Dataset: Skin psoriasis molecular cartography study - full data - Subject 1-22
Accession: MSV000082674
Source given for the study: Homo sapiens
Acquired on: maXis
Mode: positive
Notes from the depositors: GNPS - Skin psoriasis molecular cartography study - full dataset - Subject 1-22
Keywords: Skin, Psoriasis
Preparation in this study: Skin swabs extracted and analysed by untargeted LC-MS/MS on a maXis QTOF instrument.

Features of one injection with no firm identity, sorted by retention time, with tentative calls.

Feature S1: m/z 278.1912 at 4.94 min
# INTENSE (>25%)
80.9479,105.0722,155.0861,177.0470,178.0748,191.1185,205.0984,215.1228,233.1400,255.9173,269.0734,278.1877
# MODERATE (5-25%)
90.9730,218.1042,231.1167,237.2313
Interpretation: Tentative composition C20H24N+. This scan alone may not settle the call. Some main peaks are unassigned, so the spectrum may be mixed.

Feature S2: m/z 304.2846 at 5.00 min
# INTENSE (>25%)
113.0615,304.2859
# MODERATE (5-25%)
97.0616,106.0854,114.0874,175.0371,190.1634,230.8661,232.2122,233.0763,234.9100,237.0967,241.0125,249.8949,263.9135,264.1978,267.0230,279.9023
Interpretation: Tentative composition C17H38NO3+. This scan alone may not settle the call. Some main peaks are unassigned, so the spectrum may be mixed.

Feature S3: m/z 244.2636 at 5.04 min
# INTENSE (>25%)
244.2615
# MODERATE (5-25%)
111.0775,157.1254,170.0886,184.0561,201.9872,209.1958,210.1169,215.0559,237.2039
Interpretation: Tentative composition C15H34NO+.

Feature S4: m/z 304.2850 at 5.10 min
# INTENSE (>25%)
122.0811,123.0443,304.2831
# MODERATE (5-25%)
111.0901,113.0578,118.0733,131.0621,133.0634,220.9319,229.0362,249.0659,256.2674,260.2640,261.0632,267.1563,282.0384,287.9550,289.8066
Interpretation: Tentative composition C17H38NO3+. This scan alone may not settle the call. Some main peaks are unassigned, so the spectrum may be mixed.

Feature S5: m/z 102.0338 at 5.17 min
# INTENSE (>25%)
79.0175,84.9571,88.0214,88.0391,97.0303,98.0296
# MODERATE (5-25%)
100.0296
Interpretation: No confident formula. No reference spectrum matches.

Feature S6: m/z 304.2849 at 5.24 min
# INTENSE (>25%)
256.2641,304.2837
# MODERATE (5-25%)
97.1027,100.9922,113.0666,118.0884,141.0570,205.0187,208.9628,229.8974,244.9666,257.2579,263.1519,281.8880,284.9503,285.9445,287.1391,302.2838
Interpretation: Tentative composition C17H38NO3+. This scan alone may not settle the call. Some main peaks are unassigned, so the spectrum may be mixed.

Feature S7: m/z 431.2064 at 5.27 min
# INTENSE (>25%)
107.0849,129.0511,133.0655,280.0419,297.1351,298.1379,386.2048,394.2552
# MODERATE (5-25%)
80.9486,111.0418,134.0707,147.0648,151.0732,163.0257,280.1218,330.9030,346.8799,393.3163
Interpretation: No confident formula. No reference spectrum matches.

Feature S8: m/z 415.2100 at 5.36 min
# INTENSE (>25%)
119.0857 [C9H11+],135.0787
# MODERATE (5-25%)
105.9708,112.0455,117.0560,117.0947,120.0893,133.0636 [C9H9O+],135.1053,136.0868,145.0492 [C6H9O4+],178.1147,233.1311 [C18H17+],236.9621,237.1642 [C18H21+],281.1380 [C15H21O5+],314.9254,413.2402
Interpretation: Tentative composition C24H31O6+.
Candidates for C24H30O6 [M+H]+, with the chance of each: 13% Dimethyldibenzylidene sorbitol, Cc1ccc(C2OC3COC(c4ccc(C)c(C)c4)OC3C(C(O)CO)O2)cc1C; 6% CCc1ccc(C2OC3COC(c4ccc(CC)cc4)OC3C(C(O)CO)O2)cc1; 81% none of these

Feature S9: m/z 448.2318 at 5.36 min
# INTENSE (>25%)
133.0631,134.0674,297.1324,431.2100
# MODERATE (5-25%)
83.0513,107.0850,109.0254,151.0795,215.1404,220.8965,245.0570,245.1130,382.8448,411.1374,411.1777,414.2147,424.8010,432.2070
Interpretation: Tentative composition C24H34NO7+. Another ion of the same compound would help confirm this. Some main peaks are unassigned, so the spectrum may be mixed.

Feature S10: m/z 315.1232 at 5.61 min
# INTENSE (>25%)
149.0590 [C9H9O2+ (*CCOC(=O)c1ccccc1)]
# MODERATE (5-25%)
105.0318,106.0363,138.0138,139.0761 [C8H11O2+],148.8568,150.0623,150.0842,151.0624,163.1122 [C11H15O+],177.0524,253.2562,279.2344
Interpretation: Likely Diethylene glycol dibenzoate, O=C(OCCOCCOC(=O)c1ccccc1)c1ccccc1 (C18H18O5, [M+H]+).
Candidates for C18H18O5 [M+H]+, with the chance of each: 85% Diethylene glycol dibenzoate, O=C(OCCOCCOC(=O)c1ccccc1)c1ccccc1; 15% none of these

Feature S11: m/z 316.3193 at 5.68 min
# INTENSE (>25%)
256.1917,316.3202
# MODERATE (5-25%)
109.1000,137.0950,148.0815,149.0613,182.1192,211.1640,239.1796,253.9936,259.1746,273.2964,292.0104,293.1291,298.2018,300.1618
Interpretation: Tentative composition C19H42NO2+. This scan alone may not settle the call.

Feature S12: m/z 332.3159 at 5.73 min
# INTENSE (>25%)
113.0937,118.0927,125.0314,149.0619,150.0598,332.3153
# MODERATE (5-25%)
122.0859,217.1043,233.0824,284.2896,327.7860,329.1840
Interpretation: Tentative composition C19H42NO3+. Another ion of the same compound would help confirm this. Some main peaks are unassigned, so the spectrum may be mixed.

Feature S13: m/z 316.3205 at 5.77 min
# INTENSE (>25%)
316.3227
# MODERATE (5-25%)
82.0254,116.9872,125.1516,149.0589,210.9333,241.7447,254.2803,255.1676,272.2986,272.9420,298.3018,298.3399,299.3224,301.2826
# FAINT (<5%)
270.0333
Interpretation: Tentative composition C19H42NO2+. This scan alone may not settle the call. Some main peaks are unassigned, so the spectrum may be mixed.

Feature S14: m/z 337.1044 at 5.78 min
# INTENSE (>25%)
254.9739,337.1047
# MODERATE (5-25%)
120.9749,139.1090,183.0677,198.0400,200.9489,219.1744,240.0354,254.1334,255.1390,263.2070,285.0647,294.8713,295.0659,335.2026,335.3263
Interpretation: Tentative composition C18H18NaO5+. Another ion of the same compound would help confirm this. Some main peaks are unassigned, so the spectrum may be mixed.

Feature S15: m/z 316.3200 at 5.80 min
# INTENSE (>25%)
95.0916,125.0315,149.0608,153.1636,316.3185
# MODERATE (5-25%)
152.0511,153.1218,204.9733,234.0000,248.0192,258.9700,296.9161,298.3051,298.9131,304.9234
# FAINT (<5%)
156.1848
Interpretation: Tentative composition C19H42NO2+. Some main peaks are unassigned, so the spectrum may be mixed.

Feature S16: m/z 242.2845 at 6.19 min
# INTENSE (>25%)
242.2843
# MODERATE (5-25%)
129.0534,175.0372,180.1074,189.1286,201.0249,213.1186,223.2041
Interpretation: Tentative composition C16H36N+.

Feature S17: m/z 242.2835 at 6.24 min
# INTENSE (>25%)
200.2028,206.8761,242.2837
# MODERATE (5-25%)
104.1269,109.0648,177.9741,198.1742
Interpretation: Tentative composition C16H36N+. Some main peaks are unassigned, so the spectrum may be mixed.

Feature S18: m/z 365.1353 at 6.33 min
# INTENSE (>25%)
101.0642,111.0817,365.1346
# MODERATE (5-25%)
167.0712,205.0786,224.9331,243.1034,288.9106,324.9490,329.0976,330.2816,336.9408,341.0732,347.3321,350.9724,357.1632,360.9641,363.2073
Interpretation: Tentative composition C20H22NaO5+. This scan alone may not settle the call. Some main peaks are unassigned, so the spectrum may be mixed.

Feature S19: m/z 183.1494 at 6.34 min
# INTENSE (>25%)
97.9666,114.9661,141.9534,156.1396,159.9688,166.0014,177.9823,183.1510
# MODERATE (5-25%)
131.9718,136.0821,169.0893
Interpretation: The ion is C10H19N2O+. This scan alone may not settle the call. Some main peaks are unassigned, so the spectrum may be mixed.

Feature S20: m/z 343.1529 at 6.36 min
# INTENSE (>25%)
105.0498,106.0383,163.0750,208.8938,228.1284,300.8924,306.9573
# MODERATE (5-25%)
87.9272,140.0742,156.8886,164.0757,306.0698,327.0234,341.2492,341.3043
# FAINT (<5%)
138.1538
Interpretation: The ion is C20H23O5+. This scan alone may not settle the call. Some main peaks are unassigned, so the spectrum may be mixed.

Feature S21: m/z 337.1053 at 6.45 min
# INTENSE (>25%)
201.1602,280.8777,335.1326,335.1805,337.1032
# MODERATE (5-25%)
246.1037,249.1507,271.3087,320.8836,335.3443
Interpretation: Tentative composition C18H18NaO5+. Another ion of the same compound would help confirm this. Some main peaks are unassigned, so the spectrum may be mixed.

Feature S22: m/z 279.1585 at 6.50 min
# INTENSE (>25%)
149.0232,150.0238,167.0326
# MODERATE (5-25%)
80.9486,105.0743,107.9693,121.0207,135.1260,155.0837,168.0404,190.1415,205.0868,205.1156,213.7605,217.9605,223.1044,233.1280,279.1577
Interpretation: Likely formula C16H22O4 ([M+H]+, ion C16H23O4+). Some main peaks are unassigned, so the spectrum may be mixed.

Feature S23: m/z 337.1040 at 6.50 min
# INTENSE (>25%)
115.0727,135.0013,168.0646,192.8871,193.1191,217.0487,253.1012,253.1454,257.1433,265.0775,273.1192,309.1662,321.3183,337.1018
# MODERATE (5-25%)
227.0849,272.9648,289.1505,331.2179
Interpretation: Tentative composition C18H18NaO5+. Another ion of the same compound would help confirm this. Some main peaks are unassigned, so the spectrum may be mixed.

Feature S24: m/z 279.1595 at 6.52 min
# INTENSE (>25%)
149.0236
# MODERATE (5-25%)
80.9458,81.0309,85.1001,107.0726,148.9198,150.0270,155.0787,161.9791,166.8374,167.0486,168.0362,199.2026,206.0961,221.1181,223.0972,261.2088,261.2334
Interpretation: Tentatively Dibutyl phthalate, CCCCOC(=O)c1ccccc1C(=O)OCCCC or a related isomer (C16H22O4, [M+H]+). Some main peaks are unassigned, so the spectrum may be mixed.

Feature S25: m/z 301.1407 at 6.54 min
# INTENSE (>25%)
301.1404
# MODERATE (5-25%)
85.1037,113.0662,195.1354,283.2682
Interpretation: Tentative composition C16H22NaO4+. This scan alone may not settle the call.
